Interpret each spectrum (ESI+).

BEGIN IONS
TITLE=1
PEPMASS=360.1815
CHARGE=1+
72.0811 4
86.0967 5
105.0337 38 C7H5O+
109.1014 3
149.0597 2
163.0756 100 C10H11O2+
164.0789 11
216.1234 11 C10H18NO4+
END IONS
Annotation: Tentatively Di(propylene glycol) dibenzoate, CC(COCC(C)OC(=O)c1ccccc1)OC(=O)c1ccccc1 (C20H22O5, [M+NH4]+). Class: Benzene and substituted derivatives. It comes off at 2.2 min.
Chance of each structure for C20H22O5 [M+NH4]+: 0.61 Di(propylene glycol) dibenzoate, CC(COCC(C)OC(=O)c1ccccc1)OC(=O)c1ccccc1; 0.14 2-(2-benzoyloxypropoxy)propyl benzoate, CC(COC(=O)c1ccccc1)OCC(C)OC(=O)c1ccccc1; 0.06 2-(1-benzoyloxypropan-2-yloxy)propyl benzoate, CC(COC(=O)c1ccccc1)OC(C)COC(=O)c1ccccc1; 0.04 3-(3-benzoyloxypropoxy)propyl benzoate, O=C(OCCCOCCCOC(=O)c1ccccc1)c1ccccc1; 0.15 not listed

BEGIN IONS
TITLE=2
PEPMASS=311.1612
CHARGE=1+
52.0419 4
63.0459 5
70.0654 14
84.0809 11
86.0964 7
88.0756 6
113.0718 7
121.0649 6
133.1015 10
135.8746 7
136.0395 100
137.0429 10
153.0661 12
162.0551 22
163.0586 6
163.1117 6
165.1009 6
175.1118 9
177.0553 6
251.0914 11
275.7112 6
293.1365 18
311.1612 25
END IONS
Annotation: By mass alone: 163.1117 C11H15O+, 153.0661 C7H9N2O2+, 133.1015 C10H13+, 121.0649 C8H9O+, 88.0756 C4H10NO+, 86.0964 C5H12N+, 84.0809 C5H10N+, 70.0654 C4H8N+. Candidate ion formulas, none certain: C15H23N2O5+, score 0.08. It comes off at 2.2 min.

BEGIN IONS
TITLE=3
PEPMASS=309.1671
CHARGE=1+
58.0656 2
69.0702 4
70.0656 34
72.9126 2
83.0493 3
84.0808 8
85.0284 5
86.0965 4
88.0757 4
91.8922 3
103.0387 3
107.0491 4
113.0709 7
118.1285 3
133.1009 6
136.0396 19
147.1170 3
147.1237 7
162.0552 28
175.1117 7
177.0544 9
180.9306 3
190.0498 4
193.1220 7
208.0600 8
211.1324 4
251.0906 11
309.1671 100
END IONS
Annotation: By mass alone: 147.1170 C11H15+, 113.0709 C5H9N2O+, 107.0491 C7H7O+, 103.0387 C4H7O3+, 88.0757 C4H10NO+, 86.0965 C5H12N+, 85.0284 C4H5O2+, 84.0808 C5H10N+, 83.0493 C5H7O+, 70.0656 C4H8N+, 69.0702 C5H9+, 58.0656 C3H8N+. Candidate ion formulas, none certain: C13H21N6O3+, score 0.12. It comes off at 2.2 min.

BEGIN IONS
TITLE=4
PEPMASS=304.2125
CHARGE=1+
72.0812 49
81.0701 10 C6H9+
90.9767 8
93.0701 8 C7H9+
95.0856 9 C7H11+
107.0857 10 C8H11+
111.1171 8 C8H15+
133.1015 7 C10H13+
135.0807 15 C9H11O+
146.0602 8
151.1119 10 C10H15O+
163.0757 16 C10H11O2+
173.1328 7 C13H17+
175.1122 8 C12H15O+
179.1068 11
187.1484 8 C14H19+
188.0708 52
191.1434 10 C13H19O+
193.1224 15 C12H17O2+
197.0447 22
205.0975 30
215.1434 12 C15H19O+ (loss of H11NO4)
233.1539 38 C15H21O2+ (loss of H9NO3)
241.0710 13
251.1646 29 C15H23O3+ (loss of 2 H2O + NH3)
269.1751 100 C15H25O4+ (loss of H2O + NH3)
270.1787 21
287.0916 13
END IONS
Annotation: Ion formula C15H30NO5+; adduct and structure open. This scan alone may not settle the call. It comes off at 2.2 min.

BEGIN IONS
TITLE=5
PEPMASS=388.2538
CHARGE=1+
70.0655 3
84.0809 2
86.0966 4
87.0442 3
89.0599 100 C4H9O2+ (*CCOCCO)
90.0632 3
116.0707 3
126.0553 3
133.0862 57 C6H13O3+ (*CCOCCOCCO)
134.0895 4
162.0552 5 C9H8NO2+
177.1124 13 C8H17O4+ (*CCOCCOCCOCCO)
371.2282 17 C16H35O9+ (loss of NH3)
END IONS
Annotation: [M+NH4]+ of C16H34O9, probably Octaethylene glycol, OCCOCCOCCOCCOCCOCCOCCOCCO. Class: Organooxygen compounds. It comes off at 2.2 min.
Chance of each structure for C16H34O9 [M+NH4]+: 0.88 Octaethylene glycol, OCCOCCOCCOCCOCCOCCOCCOCCO; 0.12 not listed

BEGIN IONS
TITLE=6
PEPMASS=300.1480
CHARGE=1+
69.0703 4
71.0496 8 C4H7O+
81.0702 15 C6H9+
84.0810 6
85.0650 5 C5H9O+
86.0966 9
89.0599 8 C4H9O2+
91.8911 4
95.0857 21 C7H11+
99.0804 4
121.0648 4
130.0865 3
133.0865 5 C6H13O3+
137.1328 33 C10H17+
140.0685 6
142.1230 4
146.0603 8
155.1435 17 C10H19O+
156.1467 4
163.0757 4
196.1695 5
215.1185 6
218.0812 4
247.1003 25 C11H19O4S+ (loss of 2 H2O + NH3)
248.1032 4
265.1108 100 C11H21O5S+ (loss of H2O + NH3)
266.1142 10
283.1080 19
END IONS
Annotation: Best ion formula, uncertain: C11H26NO6S+. This scan alone may not settle the call. It comes off at 2.2 min.

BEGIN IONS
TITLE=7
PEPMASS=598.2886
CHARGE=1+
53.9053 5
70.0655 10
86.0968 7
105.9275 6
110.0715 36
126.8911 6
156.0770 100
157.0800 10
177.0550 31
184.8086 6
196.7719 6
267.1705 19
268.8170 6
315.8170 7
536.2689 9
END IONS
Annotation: By mass alone: 156.0770 C6H10N3O2+, 110.0715 C5H8N3+, 86.0968 C5H12N+, 70.0655 C4H8N+. It comes off at 2.2 min.

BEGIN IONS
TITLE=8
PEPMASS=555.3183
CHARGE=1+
58.0656 2
70.0655 4 C4H8N+
72.0448 5 C3H6NO+
72.0812 3
84.0809 2
91.8917 2
99.0917 3
100.0758 100 C5H10NO+
101.0792 4
112.1123 3
113.0711 3
116.0708 2
155.1181 13 C8H15N2O+
171.1496 11 C9H19N2O+
191.0705 3
225.0913 5 C15H13O2+
421.2131 3
537.3078 3
538.3101 2
555.3170 7 C30H43N4O6+ (precursor)
END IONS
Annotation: Best ion formula, uncertain: C30H43N4O6+. This scan alone may not settle the call. It comes off at 2.3 min.

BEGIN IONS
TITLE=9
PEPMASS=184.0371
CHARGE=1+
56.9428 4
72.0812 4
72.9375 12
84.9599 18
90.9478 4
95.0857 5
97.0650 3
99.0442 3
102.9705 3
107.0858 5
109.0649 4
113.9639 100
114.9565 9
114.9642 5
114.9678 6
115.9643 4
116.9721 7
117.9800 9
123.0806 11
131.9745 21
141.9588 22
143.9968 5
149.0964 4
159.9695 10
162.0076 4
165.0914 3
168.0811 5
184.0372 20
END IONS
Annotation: Likely inorganic or metal-containing ion. It comes off at 2.3 min.

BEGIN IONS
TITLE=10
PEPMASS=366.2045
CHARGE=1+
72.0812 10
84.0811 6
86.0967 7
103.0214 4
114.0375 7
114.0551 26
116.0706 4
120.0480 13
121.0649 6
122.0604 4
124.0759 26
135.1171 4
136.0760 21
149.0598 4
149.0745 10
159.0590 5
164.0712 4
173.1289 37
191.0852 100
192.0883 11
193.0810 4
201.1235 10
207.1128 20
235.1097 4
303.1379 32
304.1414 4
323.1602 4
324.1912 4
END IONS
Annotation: By mass alone: 173.1289 C8H17N2O2+, 136.0760 C8H10NO+, 124.0759 C7H10NO+, 121.0649 C8H9O+, 114.0551 C5H8NO2+, 86.0967 C5H12N+, 84.0811 C5H10N+, 72.0812 C4H10N+. It comes off at 2.3 min.

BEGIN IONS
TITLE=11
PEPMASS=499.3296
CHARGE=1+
58.0657 9 C3H8N+
70.0656 21 C4H8N+
72.0812 12 C4H10N+
84.0810 22 C5H10N+
86.0966 5 C5H12N+
91.8911 3
107.0493 11 C7H7O+
110.0714 5 C5H8N3+
112.1122 100 C7H14N+
113.1157 11
116.0708 6 C5H10NO2+
129.1388 62 C7H17N2+
130.1422 3
149.0600 6 C9H9O2+
156.0772 4 C6H10N3O2+
156.9106 3
196.0969 3
205.1338 11 C12H17N2O+
206.1179 58 C12H16NO2+
207.1214 11
220.1335 4 C13H18NO2+
268.3018 4
277.1916 18 C16H25N2O2+
300.2321 3
351.2762 5 C19H35N4O2+
419.4857 3
472.4865 3
499.3288 32 C28H43N4O4+ (precursor)
END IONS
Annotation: [M+H]+ of C28H42N4O4; a weak lead is O=C(CCc1ccccc1O)NCCCNCCCCNCCCNC(=O)CCc1ccccc1O or something close to it. It comes off at 2.3 min.
Chance of each structure for C28H42N4O4 [M+H]+: 0.17 O=C(CCc1ccccc1O)NCCCNCCCCNCCCNC(=O)CCc1ccccc1O; 0.07 NCCCNCCCCN(CCCNC(=O)CCc1ccc(O)cc1)C(=O)CCc1ccc(O)cc1 (in silico); 0.04 O=C(CCc1ccc(O)cc1)NCCCNCCCCNCCCNC(=O)CCc1ccc(O)cc1; 0.72 not listed

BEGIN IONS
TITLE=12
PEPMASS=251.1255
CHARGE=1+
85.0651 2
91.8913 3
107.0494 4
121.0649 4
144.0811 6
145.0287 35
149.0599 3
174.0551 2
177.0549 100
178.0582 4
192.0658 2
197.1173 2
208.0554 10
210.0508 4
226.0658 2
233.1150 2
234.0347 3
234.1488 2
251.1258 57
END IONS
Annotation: C12H20NaO4+; most likely C12H20O4 as [M+Na]+. No structure assigned. Some main peaks are unassigned, so the spectrum may be mixed. It comes off at 2.3 min.

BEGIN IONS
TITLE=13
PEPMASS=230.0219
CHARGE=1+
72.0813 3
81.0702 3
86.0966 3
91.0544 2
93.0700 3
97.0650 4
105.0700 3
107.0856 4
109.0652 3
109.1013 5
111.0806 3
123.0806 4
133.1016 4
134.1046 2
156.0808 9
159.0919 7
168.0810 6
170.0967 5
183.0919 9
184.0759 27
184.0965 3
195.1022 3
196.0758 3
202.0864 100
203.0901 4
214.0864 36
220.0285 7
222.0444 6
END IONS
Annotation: No confident match or formula. It comes off at 2.3 min.

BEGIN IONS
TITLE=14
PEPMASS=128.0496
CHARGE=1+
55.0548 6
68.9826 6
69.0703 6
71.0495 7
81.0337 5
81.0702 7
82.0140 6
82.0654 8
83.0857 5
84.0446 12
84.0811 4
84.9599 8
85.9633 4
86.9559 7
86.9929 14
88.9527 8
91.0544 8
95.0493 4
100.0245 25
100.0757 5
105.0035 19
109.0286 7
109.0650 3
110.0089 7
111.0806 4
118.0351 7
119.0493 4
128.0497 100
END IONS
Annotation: Best ion formula, uncertain: C9H6N+. This ion alone may not settle the call. It comes off at 2.3 min.

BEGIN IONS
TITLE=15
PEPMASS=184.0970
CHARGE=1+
58.0657 9 C3H8N+
71.0495 6 C4H7O+
81.0701 10 C6H9+
84.9599 42
93.0701 7 C7H9+ (loss of C2H5NO3)
95.0856 7 C7H11+ (loss of C2H3NO3)
107.0857 10 C8H11+ (loss of CH3NO3)
109.0649 24 C7H9O+ (loss of C2H5NO2)
110.0602 13 C6H8NO+ (loss of C3H6O2)
113.9639 26
114.9566 15
114.9641 7
114.9673 8
115.9642 9
116.9721 11
117.9799 15
121.1013 9
123.0805 14 C8H11O+ (loss of CH3NO2)
124.0759 100 C7H10NO+ (loss of C2H4O2)
125.0792 7
125.0963 7 C8H13O+ (loss of CHNO2)
138.0915 23 C8H12NO+ (loss of CH2O2)
143.9972 9
144.0809 10
161.9695 6
166.0865 29 C9H12NO2+ (loss of H2O)
167.1069 9
184.0971 73 C9H14NO3+ (precursor)
END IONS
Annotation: C9H14NO3+; most likely C9H13NO3 as [M+H]+. No structure assigned. This scan alone may not settle the call. It comes off at 2.3 min.
Chance of each structure for C9H13NO3 [M+H]+: 0.06 CC1(C)OC(=O)C2C(=O)NCCC21; 0.04 O=C(O)CC12CCCN1C(=O)CC2 (in silico); 0.90 not listed

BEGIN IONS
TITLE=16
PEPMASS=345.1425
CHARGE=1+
70.0655 3 C4H8N+
74.0603 3 C3H8NO+
81.0703 4 C6H9+
84.0811 9 C5H10N+
86.0966 8 C5H12N+
89.0598 3 C4H9O2+
91.8917 3
105.0337 9 C7H5O+
106.0371 3
116.0708 5 C5H10NO2+
121.0649 5 C8H9O+
123.0443 4 C7H7O2+
140.0710 3 C7H10NO2+
146.0579 3 C7H9NNaO+
149.0600 15 C9H9O2+
163.0755 10 C10H11O2+
164.0790 7
175.1232 7 C11H15N2+
180.1016 4 C10H14NO2+
187.1441 6 C9H19N2O2+
203.1175 4 C12H15N2O+
204.0635 28 C9H11NNaO3+
205.0666 3
207.0508 5 C8H10NNaO4+•
222.0738 7 C9H13NNaO4+
327.1328 6 C16H20N2NaO4+ (loss of H2O)
328.1176 3
345.1426 100 C16H22N2NaO5+ (precursor)
END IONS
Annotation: Best ion formula, uncertain: C16H22N2NaO5+. This ion alone may not settle the call. It comes off at 2.3 min.

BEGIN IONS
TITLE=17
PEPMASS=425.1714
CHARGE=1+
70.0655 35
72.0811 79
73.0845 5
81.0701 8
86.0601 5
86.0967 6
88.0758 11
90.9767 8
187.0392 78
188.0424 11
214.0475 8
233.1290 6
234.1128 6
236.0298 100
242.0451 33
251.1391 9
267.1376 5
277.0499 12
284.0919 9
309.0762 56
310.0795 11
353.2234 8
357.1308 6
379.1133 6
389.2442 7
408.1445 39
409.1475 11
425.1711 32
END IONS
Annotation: Neutral losses: NH3 to 408.1445. By mass alone: 88.0758 C4H10NO+, 86.0967 C5H12N+, 86.0601 C4H8NO+, 81.0701 C6H9+, 72.0811 C4H10N+, 70.0655 C4H8N+. It comes off at 2.3 min.

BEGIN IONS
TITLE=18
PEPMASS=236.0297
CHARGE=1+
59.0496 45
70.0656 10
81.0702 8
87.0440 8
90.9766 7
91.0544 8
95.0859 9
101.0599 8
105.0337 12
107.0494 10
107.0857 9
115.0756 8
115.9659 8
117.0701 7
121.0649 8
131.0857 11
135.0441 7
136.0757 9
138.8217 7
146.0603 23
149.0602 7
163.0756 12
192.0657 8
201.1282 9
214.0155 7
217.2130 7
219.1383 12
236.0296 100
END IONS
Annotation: No confident match or formula. It comes off at 2.4 min.

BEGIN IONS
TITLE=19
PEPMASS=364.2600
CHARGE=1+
57.0704 13 C4H9+
70.0656 11 C4H8N+
72.0811 58 C4H10N+
84.0810 12 C5H10N+
86.0967 13 C5H12N+
117.0701 17 C9H9+
120.0811 11 C8H10N+
123.0442 83 C7H7O2+
127.1232 19 C7H15N2+
128.1072 100 C7H14NO+
129.1105 11
136.0758 14 C8H10NO+
144.0812 17 C10H10N+
149.0600 13 C9H9O2+
164.0708 23 C9H10NO2+
175.0759 10 C11H11O2+
182.0815 21 C9H12NO3+
199.1797 10
206.1177 12 C12H16NO2+
219.0655 16
220.1336 12 C13H18NO2+
221.1658 11 C13H21N2O+
247.1335 11 C15H19O3+
265.1439 16
283.0972 10
293.0810 9
347.2339 14 C20H31N2O3+ (loss of NH3)
364.2598 76 C20H34N3O3+ (precursor)
END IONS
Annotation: Ion formula C20H34N3O3+; adduct and structure open. This scan alone may not settle the call. It comes off at 2.4 min.

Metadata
Source: Mus musculus
Mass spectrometer: Q Exactive
Material: feces
Method: C18 positive mode DDA Q Exactive
Dataset: Maternal Infant Mouse Antibiotics
Tags: antibiotics, milk
Accession: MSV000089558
